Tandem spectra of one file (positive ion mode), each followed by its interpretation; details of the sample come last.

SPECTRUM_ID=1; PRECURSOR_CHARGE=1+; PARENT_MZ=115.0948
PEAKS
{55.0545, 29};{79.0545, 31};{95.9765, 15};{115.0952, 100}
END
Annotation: Composition C6H12NO+; not identified further. The selected precursor is its M+1 isotope peak. Estimated probability 0.97. RT 409 s. Energy setting: 35.

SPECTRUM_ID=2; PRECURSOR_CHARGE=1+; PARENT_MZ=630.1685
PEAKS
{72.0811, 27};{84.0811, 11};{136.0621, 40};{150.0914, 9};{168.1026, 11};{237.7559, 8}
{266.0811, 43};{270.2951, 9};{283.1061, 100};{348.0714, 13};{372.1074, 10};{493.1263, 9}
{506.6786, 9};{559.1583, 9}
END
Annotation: C19H34N7O13P2+; most likely C19H33N7O13P2 as [M+H]+. No structure assigned. Estimated probability 0.89. RT 409 s. Energy setting: 35.
Chance of each structure for C19H33N7O13P2 [M+H]+: NCCCCNC1OC(COP(=O)(O)OP(=O)(O)OCC2OC(n3cnc4c(N)ncnc43)C(O)C2O)C(O)C1O (in silico) (14%) | NCCCCNCC(=O)C(O)C(O)COP(=O)(O)OP(=O)(O)OCC1OC(n2cnc3c(N)ncnc32)C(O)C1O (in silico) (3%) | other (83%)

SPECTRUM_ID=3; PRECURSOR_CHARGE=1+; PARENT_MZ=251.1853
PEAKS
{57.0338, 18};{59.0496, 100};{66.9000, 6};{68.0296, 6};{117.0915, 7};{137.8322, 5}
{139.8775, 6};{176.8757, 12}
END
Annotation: [M+H]+ of C12H26O5; best candidate, uncertain: Tetrapropylene glycol, CC(O)COC(C)COC(C)COC(C)CO. Estimated probability 0.53. RT 409 s. Energy setting: 35.
Chance of each structure for C12H26O5 [M+H]+: Tetrapropylene glycol, CC(O)COC(C)COC(C)COC(C)CO (53%) | CC(O)COC(C)COCC(C)OCC(C)O (6%) | 1-[2-[2-(2-hydroxypropoxy)propoxy]propoxy]propan-2-ol, CC(O)COCC(C)OCC(C)OCC(C)O (5%) | CC(O)COCC(C)OC(C)COCC(C)O (5%) | 3-[3-[3-(3-hydroxypropoxy)propoxy]propoxy]propan-1-ol, OCCCOCCCOCCCOCCCO (5%) | other (26%)

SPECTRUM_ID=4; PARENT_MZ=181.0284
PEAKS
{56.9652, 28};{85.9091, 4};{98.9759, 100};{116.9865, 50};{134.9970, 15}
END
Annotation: Reads as inorganic or metal-containing ion. Estimated probability 0.80. RT 410 s. Energy setting: 35.

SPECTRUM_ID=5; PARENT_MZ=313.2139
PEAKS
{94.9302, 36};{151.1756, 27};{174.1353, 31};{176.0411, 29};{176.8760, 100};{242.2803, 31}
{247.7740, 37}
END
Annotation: Composition C16H34KO3+; not identified further. Another ion of the same compound would help confirm this. Some main peaks are unassigned, so the spectrum may be mixed. RT 410 s. Energy setting: 35.

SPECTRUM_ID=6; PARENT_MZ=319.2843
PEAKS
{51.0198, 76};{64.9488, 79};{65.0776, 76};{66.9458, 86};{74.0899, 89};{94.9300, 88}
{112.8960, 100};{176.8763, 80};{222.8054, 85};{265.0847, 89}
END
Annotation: Composition C18H39O4+; not identified further. This scan alone may not settle the call. Some main peaks are unassigned, so the spectrum may be mixed. RT 410 s. Energy setting: 35.

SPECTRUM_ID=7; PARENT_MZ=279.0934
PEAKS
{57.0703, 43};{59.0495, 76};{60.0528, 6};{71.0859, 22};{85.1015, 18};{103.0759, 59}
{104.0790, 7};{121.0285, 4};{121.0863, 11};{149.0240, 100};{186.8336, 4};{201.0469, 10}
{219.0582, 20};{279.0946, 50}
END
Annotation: Tentative composition C18H16OP+. The spectrum may be mixed. RT 410 s. Energy setting: 35.

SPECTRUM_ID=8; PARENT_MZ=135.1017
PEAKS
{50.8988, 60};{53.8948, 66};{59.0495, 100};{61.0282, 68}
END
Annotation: C6H15O3+; most likely C6H14O3 as [M+H]+. No structure assigned. Estimated probability 0.83. RT 411 s. Energy setting: 35.
Chance of each structure for C6H14O3 [M+H]+: 1,2,6-Hexanetriol, OCCCCC(O)CO (41%) | Diglyme, COCCOCCOC (11%) | 1-(ethoxymethoxy)propan-1-ol, CCOCOC(O)CC (6%) | other (42%)

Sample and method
Source: Vibrio cholerae
MS platform: Thermo Fusion Orbitrap
Material: bacterial cells
Method: hilic pos
Strain: N16961 background
Sample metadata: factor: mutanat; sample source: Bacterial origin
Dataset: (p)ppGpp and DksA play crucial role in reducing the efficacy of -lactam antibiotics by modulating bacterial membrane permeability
